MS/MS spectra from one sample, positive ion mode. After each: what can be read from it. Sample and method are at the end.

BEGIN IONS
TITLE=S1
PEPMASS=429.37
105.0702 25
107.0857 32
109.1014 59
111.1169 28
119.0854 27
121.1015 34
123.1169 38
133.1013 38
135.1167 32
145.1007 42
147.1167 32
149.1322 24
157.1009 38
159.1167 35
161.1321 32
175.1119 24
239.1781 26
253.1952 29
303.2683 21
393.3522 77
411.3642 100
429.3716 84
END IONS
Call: Fragments with one fitting formula: 161.1321 C12H17+, 159.1167 C12H15+, 157.1009 C12H13+, 149.1322 C11H17+, 147.1167 C11H15+, 145.1007 C11H13+, 135.1167 C10H15+, 133.1013 C10H13+, 123.1169 C9H15+, 119.0854 C9H11+, 111.1169 C8H15+, 109.1014 C8H13+, 107.0857 C8H11+, 105.0702 C8H9+. No formula scored well. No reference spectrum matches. RT 444 s.

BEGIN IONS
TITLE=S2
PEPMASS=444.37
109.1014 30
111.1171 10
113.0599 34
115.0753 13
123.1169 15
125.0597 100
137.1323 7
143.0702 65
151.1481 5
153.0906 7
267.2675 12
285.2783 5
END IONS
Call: Fragments with one fitting formula: 143.0702 C7H11O3+, 137.1323 C10H17+, 125.0597 C7H9O2+, 123.1169 C9H15+, 115.0753 C6H11O2+, 113.0599 C6H9O2+, 111.1171 C8H15+, 109.1014 C8H13+. No formula scored well. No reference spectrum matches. RT 443 s.

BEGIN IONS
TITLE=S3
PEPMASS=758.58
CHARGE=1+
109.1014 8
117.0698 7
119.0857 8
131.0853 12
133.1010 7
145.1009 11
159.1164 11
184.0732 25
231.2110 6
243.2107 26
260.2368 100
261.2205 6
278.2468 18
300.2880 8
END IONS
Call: Fragments with one fitting formula: 159.1164 C12H15+, 145.1009 C11H13+, 133.1010 C10H13+, 131.0853 C10H11+, 119.0857 C9H11+, 117.0698 C9H9+, 109.1014 C8H13+. No formula scored well. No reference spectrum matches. RT 443 s.

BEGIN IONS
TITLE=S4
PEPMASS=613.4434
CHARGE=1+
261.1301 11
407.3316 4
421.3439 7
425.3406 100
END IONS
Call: No formula scored well. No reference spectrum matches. RT 443 s.

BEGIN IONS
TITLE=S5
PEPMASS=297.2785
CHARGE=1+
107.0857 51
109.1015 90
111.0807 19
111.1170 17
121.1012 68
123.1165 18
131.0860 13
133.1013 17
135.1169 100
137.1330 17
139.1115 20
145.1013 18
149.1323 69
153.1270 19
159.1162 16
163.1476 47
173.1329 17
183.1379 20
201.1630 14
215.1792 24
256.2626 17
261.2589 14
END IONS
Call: Fragments with one fitting formula: 139.1115 C9H15O+, 137.1330 C10H17+, 123.1165 C9H15+, 111.1170 C8H15+, 111.0807 C7H11O+, 109.1015 C8H13+. No formula scored well. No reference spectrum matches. RT 442 s.

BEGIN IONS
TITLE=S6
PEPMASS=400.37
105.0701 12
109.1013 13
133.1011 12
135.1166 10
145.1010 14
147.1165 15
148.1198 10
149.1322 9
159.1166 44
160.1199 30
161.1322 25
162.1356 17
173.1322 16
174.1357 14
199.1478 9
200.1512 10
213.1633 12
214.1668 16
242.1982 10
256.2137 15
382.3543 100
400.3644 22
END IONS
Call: Fragments with one fitting formula: 173.1322 C13H17+, 161.1322 C12H17+, 159.1166 C12H15+, 149.1322 C11H17+, 147.1165 C11H15+, 145.1010 C11H13+, 135.1166 C10H15+, 133.1011 C10H13+, 109.1013 C8H13+, 105.0701 C8H9+. No formula scored well. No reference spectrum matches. RT 442 s.

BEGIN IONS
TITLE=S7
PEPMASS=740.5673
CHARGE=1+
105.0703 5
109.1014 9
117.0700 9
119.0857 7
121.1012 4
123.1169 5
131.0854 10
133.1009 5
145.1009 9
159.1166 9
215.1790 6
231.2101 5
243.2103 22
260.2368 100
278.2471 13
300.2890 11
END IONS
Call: Fragments with one fitting formula: 159.1166 C12H15+, 145.1009 C11H13+, 131.0854 C10H11+, 119.0857 C9H11+, 117.0700 C9H9+, 109.1014 C8H13+. No formula scored well. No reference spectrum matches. RT 442 s.

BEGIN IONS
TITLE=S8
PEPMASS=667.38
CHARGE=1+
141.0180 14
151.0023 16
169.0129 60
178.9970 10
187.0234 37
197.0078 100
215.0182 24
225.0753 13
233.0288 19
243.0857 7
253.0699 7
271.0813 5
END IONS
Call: No formula scored well. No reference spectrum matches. RT 443 s.

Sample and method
The study covers: Homo sapiens, Felis catus
Acquired on: qExactive
Sample: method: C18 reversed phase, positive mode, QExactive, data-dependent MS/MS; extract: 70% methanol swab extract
Project: Fermentation Festival Samples GNPS
